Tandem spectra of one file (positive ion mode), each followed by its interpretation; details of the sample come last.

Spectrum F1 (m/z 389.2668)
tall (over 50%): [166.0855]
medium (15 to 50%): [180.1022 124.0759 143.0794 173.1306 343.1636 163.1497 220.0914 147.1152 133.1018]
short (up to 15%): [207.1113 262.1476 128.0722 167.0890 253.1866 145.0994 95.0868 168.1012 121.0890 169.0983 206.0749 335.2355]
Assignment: Ion formula probably C24H37O4+. A better scan would help confirm this. Some main peaks are unassigned, so the spectrum may be mixed. tR 355 s.

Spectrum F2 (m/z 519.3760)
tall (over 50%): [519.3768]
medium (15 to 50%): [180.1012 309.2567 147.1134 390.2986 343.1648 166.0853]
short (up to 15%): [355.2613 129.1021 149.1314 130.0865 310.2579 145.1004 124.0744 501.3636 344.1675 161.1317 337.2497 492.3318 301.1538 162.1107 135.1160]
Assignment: Neutral losses: H2O to 501.3636. Ranked ion formulas (unconfirmed): C30H51N2O5+ (82% of fragment height). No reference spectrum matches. tR 355 s.

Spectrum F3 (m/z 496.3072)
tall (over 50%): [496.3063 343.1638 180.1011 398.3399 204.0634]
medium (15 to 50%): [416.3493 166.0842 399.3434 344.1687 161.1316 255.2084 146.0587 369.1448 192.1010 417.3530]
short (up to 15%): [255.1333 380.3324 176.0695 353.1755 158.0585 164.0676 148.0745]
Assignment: Likely formula C27H45NO5S ([M+H]+, ion C27H46NO5S+). A better scan would help confirm this. (p = 0.89). tR 355 s.
Structure candidates for C27H45NO5S [M+H]+, most likely first: CC1CCC2(NC1)OC1CC3C4CCC5CC(OS(=O)(=O)O)CCC5(C)C4CCC3(C)C1C2C (in silico): 0.15 | something else: 0.85
Peaks: 496.3063: precursor | 416.3493: C27H46NO2+ loss of SO3 | 398.3399: C27H44NO+ loss of H2O4S | 380.3324: C24H46NS+ | 353.1755: C19H29O4S+ | 255.2084: C19H27+ | 204.0634: C11H10NO3+ | 192.1010: C11H14NO2+ | 180.1011: C10H14NO2+ | 176.0695: C10H10NO2+ | 161.1316: C12H17+ | 158.0585: C10H8NO+ | 148.0745: C9H10NO+ | 146.0587: C9H8NO+

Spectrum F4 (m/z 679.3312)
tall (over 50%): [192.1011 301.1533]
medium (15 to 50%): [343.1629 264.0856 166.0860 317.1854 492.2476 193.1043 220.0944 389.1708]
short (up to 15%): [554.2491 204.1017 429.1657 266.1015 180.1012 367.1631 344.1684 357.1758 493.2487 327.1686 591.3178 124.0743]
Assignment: Ion formula probably C34H48N4NaO9+. This ion alone may not settle the call. (p = 0.63). tR 358 s.
Peaks: 166.0860: C9H12NO2+

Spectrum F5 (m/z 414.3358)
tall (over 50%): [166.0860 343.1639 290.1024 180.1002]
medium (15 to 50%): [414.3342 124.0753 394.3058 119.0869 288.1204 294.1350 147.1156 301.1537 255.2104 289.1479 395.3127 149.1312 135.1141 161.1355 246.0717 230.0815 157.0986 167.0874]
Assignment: Ion formula probably C27H44NO2+. A better scan would help confirm this. Some main peaks are unassigned, so the spectrum may be mixed. tR 358 s.

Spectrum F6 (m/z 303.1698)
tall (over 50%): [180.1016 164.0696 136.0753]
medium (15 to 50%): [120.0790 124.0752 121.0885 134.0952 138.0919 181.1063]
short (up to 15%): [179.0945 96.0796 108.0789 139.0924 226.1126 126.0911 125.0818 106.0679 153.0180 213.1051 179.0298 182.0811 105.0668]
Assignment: Ion formula probably C17H23N2O3+. A better scan would help confirm this. (p = 0.68). tR 359 s.
Peaks: 182.0811: C9H12NO3+ | 180.1016: C10H14NO2+ | 164.0696: C9H10NO2+ | 138.0919: C8H12NO+ | 136.0753: C8H10NO+ | 134.0952: C9H12N+ | 126.0911: C7H12NO+ | 124.0752: C7H10NO+ | 120.0790: C8H10N+ | 108.0789: C7H10N+ | 105.0668: C3H9N2O2+ | 96.0796: C6H10N+

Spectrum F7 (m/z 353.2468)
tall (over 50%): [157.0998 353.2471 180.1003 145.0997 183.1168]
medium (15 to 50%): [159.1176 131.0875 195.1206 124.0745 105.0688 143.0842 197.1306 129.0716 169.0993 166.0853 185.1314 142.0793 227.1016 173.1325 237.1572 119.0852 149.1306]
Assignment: Ion formula probably C24H33O2+. (p = 0.54). tR 360 s.
Peaks: 353.2471: precursor | 197.1306: C15H17+ | 185.1314: C14H17+ | 183.1168: C14H15+ | 173.1325: C13H17+ | 169.0993: C13H13+ | 159.1176: C12H15+ | 157.0998: C12H13+ | 145.0997: C11H13+ | 143.0842: C11H11+ | 131.0875: C10H11+ | 129.0716: C10H9+ | 119.0852: C9H11+ | 105.0688: C8H9+

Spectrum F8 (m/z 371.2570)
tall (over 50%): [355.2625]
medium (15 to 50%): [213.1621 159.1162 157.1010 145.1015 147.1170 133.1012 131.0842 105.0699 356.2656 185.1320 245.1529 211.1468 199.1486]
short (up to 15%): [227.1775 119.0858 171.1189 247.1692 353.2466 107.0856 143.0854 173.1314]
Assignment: The ion is C24H35O3+. Likely class: Steroids and steroid derivatives. (p = 1.00). tR 362 s.
Peaks: 353.2466: C24H33O2+ loss of H2O | 247.1692: C16H23O2+ | 245.1529: C16H21O2+ | 227.1775: C17H23+ | 213.1621: C16H21+ | 211.1468: C16H19+ | 199.1486: C15H19+ | 185.1320: C14H17+ | 173.1314: C13H17+ | 171.1189: C13H15+ | 159.1162: C12H15+ | 157.1010: C12H13+ | 147.1170: C11H15+ | 145.1015: C11H13+ | 143.0854: C11H11+ | 133.1012: C10H13+ | 131.0842: C10H11+ | 119.0858: C9H11+ | 107.0856: C8H11+ | 105.0699: C8H9+

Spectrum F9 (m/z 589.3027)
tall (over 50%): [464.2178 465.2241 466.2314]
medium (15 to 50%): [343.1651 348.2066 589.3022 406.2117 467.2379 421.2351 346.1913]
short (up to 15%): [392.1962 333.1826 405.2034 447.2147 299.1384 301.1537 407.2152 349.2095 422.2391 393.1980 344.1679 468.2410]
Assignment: Likely formula C33H40N4O6 ([M+H]+, ion C33H41N4O6+). Likely class: Tetrapyrroles and derivatives. (p = 0.87). tR 364 s.
Structure candidates for C33H40N4O6 [M+H]+, most likely first: CC=C1C(=CC2=NC(=Cc3[nH]c(CC4NC(=O)C(CC)=C4C)c(C)c3CCC(=O)O)C(CCC(=O)O)=C2C)NC(=O)C1C (in silico): 0.13 | something else: 0.87
Peaks: 589.3022: precursor | 466.2314: C26H32N3O5+ | 465.2241: C28H33O6+ | 447.2147: C28H31O5+ | 406.2117: C24H28N3O3+ | 392.1962: C23H26N3O3+ | 348.2066: C22H26N3O+ | 346.1913: C22H24N3O+

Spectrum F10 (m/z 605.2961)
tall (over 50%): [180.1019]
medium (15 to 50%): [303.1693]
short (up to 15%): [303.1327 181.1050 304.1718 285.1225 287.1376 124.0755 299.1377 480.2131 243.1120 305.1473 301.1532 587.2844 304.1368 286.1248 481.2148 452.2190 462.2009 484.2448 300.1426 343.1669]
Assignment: Likely formula C33H40N4O7 ([M+H]+, ion C33H41N4O7+). (p = 0.87). tR 367 s.
Peaks: 587.2844: C33H39N4O6+ loss of H2O | 243.1120: C14H15N2O2+ | 180.1019: C10H14NO2+ | 124.0755: C7H10NO+

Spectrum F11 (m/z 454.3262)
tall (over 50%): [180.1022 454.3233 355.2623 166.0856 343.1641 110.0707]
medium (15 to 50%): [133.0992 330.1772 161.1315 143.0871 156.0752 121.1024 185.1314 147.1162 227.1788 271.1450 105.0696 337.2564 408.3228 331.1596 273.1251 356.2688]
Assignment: Neutral losses: CH2O2 to 408.3228. Low-mass fragments fit 121.1024 C9H13+. Formula: undetermined. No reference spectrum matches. tR 371 s.

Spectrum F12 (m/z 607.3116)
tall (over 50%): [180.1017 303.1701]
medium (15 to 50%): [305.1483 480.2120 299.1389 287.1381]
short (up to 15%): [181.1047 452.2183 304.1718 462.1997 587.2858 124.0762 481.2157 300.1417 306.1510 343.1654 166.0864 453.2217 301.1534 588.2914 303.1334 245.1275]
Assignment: Ion formula probably C33H43N4O7+. Likely class: Tetrapyrroles and derivatives. (p = 0.82). tR 372 s.
Peaks: 462.1997: C26H28N3O5+ | 303.1701: C17H23N2O3+ | 299.1389: C17H19N2O3+ | 245.1275: C14H17N2O2+ | 180.1017: C10H14NO2+ | 166.0864: C9H12NO2+ | 124.0762: C7H10NO+

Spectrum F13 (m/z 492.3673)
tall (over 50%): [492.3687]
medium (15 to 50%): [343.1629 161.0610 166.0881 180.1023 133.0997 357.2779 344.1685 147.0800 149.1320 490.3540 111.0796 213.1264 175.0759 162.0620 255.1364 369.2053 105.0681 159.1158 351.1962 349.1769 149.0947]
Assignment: Ion formula probably C29H50NO5+. A better scan would help confirm this. (p = 0.76). tR 372 s.
Peaks: 492.3687: precursor | 357.2779: C24H37O2+ | 255.1364: C17H19O2+ | 213.1264: C15H17O+ | 180.1023: C10H14NO2+ | 175.0759: C11H11O2+ | 166.0881: C9H12NO2+ | 161.0610: C10H9O2+ | 159.1158: C12H15+ | 149.1320: C11H17+ | 149.0947: C10H13O+ | 147.0800: C10H11O+ | 133.0997: C10H13+ | 111.0796: C7H11O+ | 105.0681: C8H9+

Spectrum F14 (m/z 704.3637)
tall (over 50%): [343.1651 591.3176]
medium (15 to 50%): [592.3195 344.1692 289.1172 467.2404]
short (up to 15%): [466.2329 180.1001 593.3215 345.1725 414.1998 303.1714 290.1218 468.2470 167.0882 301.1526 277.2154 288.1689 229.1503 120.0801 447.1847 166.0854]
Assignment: Ranked ion formulas (unconfirmed): C44H50NO7+ (95% of fragment height); C37H54NO12+ (95% of fragment height). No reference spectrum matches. tR 373 s.

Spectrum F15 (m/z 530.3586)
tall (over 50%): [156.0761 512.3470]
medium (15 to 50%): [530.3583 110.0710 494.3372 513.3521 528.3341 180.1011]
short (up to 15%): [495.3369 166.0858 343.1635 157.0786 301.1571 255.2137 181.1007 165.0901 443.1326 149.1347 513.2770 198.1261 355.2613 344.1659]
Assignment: [M+H]+ of C30H47N3O5; a weak lead is His-DCA, CC(CCC(=O)NC(Cc1cnc[nH]1)C(=O)O)C1CCC2C3CCC4CC(O)CCC4(C)C3CC(O)C12C or something close to it. (p = 0.69). tR 374 s.
Peaks: 530.3583: precursor | 512.3470: C30H46N3O4+ loss of H2O | 494.3372: C30H44N3O3+ loss of 2 H2O | 343.1635: C19H23N2O4+ | 301.1571: C17H21N2O3+ | 255.2137: C19H27+ | 181.1007: C14H13+ | 180.1011: C10H14NO2+ | 166.0858: C9H12NO2+ | 165.0901: C10H13O2+ | 156.0761: C6H10N3O2+ | 110.0710: C5H8N3+

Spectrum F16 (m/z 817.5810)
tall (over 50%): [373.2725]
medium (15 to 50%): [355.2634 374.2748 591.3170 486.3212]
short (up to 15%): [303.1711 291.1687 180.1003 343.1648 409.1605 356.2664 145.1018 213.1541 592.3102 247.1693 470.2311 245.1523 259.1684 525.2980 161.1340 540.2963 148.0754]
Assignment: Ion formula probably C48H81O10+. (p = 0.79). tR 376 s.
Peaks: 591.3170: C32H47O10+ | 373.2725: C24H37O3+ | 355.2634: C24H35O2+ | 303.1711: C22H23O+ | 259.1684: C17H23O2+ | 247.1693: C16H23O2+ | 245.1523: C16H21O2+ | 161.1340: C12H17+ | 145.1018: C11H13+

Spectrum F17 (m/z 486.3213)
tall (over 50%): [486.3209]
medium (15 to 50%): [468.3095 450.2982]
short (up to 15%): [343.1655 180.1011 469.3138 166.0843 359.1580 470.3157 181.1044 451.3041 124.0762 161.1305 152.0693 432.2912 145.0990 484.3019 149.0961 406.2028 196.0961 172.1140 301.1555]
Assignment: Ion formula probably C29H44NO5+. A better scan would help confirm this. (p = 0.81). tR 377 s.
Structure candidates for C29H43NO5 [M+H]+, most likely first: Scyphostatin, CCC(C)C=C(C)CC(C)CC(C)C=CC=CC=CC(=O)NC(CO)CC1(O)C(=O)C=CC2OC21: 0.09 | Delaminomycin C, CCC(O)C(C)C=CC=CC(O)CC1C=CC2CC(C)CC(C)C2C1(C)C(O)=C1C(=O)CNC1=O: 0.07 | something else: 0.84
Peaks: 486.3209: precursor | 468.3095: C29H42NO4+ loss of H2O | 450.2982: C29H40NO3+ loss of 2 H2O | 432.2912: C29H38NO2+ loss of 3 H2O | 196.0961: C10H14NO3+ | 180.1011: C10H14NO2+ | 172.1140: C12H14N+ | 152.0693: C8H10NO2+ | 149.0961: C10H13O+ | 124.0762: C7H10NO+

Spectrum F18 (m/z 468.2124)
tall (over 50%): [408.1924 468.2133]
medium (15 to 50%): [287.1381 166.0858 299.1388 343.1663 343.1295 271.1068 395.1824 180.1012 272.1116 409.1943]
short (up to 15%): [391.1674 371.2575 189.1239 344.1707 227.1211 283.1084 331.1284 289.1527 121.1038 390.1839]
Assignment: Ion formula probably C25H30N3O6+. A better scan would help confirm this. (p = 0.68). tR 379 s.
Peaks: 468.2133: precursor | 408.1924: C23H26N3O4+ loss of C2H4O2 | 395.1824: C24H27O5+ loss of CH3N3O | 391.1674: C23H23N2O4+ loss of C2H7NO2 | 390.1839: C23H24N3O3+ loss of C2H6O3 | 331.1284: C17H19N2O5+ | 299.1388: C17H19N2O3+ | 289.1527: C16H21N2O3+ | 287.1381: C16H19N2O3+ | 283.1084: C16H15N2O3+ | 272.1116: C12H18NO6+ | 271.1068: C15H15N2O3+ | 227.1211: C7H19N2O6+ | 189.1239: C8H17N2O3+ | 180.1012: C10H14NO2+ | 166.0858: C9H12NO2+

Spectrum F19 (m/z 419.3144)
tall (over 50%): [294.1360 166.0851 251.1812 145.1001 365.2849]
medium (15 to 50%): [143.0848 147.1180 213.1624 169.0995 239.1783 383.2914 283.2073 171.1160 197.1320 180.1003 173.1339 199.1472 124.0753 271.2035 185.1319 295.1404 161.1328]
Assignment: Ion formula probably C26H43O4+. (p = 0.76). tR 384 s.
Peaks: 383.2914: C26H39O2+ loss of 2 H2O | 365.2849: C26H37O+ loss of 3 H2O | 271.2035: C19H27O+ | 213.1624: C16H21+ | 199.1472: C15H19+ | 197.1320: C15H17+ | 185.1319: C14H17+ | 173.1339: C13H17+ | 171.1160: C13H15+ | 169.0995: C13H13+ | 161.1328: C12H17+ | 147.1180: C11H15+ | 145.1001: C11H13+ | 143.0848: C11H11+

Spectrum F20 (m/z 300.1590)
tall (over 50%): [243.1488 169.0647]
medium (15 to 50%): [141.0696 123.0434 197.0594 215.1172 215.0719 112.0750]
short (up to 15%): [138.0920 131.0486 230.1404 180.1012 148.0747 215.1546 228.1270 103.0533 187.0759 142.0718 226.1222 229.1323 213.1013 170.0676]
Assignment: Ion formula probably C18H22NO3+. (p = 0.69). tR 386 s.
Peaks: 226.1222: C15H16NO+ loss of C3H6O2 | 215.0719: C13H11O3+ loss of C5H11N | 197.0594: C13H9O2+ | 187.0759: C12H11O2+ | 180.1012: C10H14NO2+ | 169.0647: C12H9O+ | 148.0747: C9H10NO+ | 141.0696: C11H9+ | 138.0920: C8H12NO+ | 131.0486: C9H7O+ | 123.0434: C7H7O2+ | 112.0750: C6H10NO+ | 103.0533: C8H7+

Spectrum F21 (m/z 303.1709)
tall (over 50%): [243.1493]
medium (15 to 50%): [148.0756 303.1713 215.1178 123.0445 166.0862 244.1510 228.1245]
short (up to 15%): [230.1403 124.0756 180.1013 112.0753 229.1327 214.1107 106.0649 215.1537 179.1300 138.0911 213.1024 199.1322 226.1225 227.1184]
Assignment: [M+H]+ of C17H22N2O3; a weak lead is CCC1=C(C)C(=O)NC1=Cc1[nH]c(C)c(CCC(=O)O)c1C or something close to it. (p = 0.51). tR 386 s.
Structure candidates for C17H22N2O3 [M+H]+, most likely first: CCC1=C(C)C(=O)NC1=Cc1[nH]c(C)c(CCC(=O)O)c1C: 0.20 | CCC1=C(CC)C(=Cc2[nH]cc(CCC(=O)O)c2C)NC1=O: 0.04 | CCC1=C(C)C(=O)NC1=Cc1cc(C)c(CCCC(=O)O)[nH]1: 0.03 | something else: 0.73
Peaks: 303.1713: precursor | 243.1493: C15H19N2O+ loss of C2H4O2 | 229.1327: C14H17N2O+ loss of C3H6O2 | 227.1184: C14H15N2O+ loss of C3H8O2 | 226.1225: C15H16NO+ loss of C2H7NO2 | 215.1537: C14H19N2+ loss of C3H4O3 | 215.1178: C13H15N2O+ loss of C4H8O2 | 213.1024: C13H13N2O+ loss of C4H10O2 | 199.1322: C11H19O3+ | 180.1013: C10H14NO2+ | 166.0862: C9H12NO2+ | 148.0756: C9H10NO+ | 138.0911: C8H12NO+ | 124.0756: C7H10NO+ | 123.0445: C7H7O2+ | 112.0753: C6H10NO+ | 106.0649: C7H8N+

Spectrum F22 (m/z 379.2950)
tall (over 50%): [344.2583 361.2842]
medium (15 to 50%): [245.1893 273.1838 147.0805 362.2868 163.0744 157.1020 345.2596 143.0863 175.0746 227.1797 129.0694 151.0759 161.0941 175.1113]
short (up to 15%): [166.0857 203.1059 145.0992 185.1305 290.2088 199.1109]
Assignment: Likely formula C22H38N2O3 ([M+H]+, ion C22H39N2O3+). (p = 0.86). tR 387 s.
Peaks: 361.2842: C22H37N2O2+ loss of H2O | 344.2583: C22H34NO2+ loss of H2O + NH3 | 290.2088: C18H28NO2+ loss of C4H11NO | 245.1893: C17H25O+ | 203.1059: C13H15O2+ | 199.1109: C14H15O+ | 175.1113: C12H15O+ | 175.0746: C11H11O2+ | 166.0857: C9H12NO2+ | 163.0744: C10H11O2+ | 157.1020: C12H13+ | 151.0759: C9H11O2+ | 147.0805: C10H11O+ | 143.0863: C11H11+ | 129.0694: C10H9+

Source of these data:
Listed for the study as a whole: Homo sapiens, Rattus norvegicus
MS platform: maXis
Preparation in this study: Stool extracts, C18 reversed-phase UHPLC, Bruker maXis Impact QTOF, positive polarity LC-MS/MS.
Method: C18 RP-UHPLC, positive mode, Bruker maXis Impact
Material: stool
Study: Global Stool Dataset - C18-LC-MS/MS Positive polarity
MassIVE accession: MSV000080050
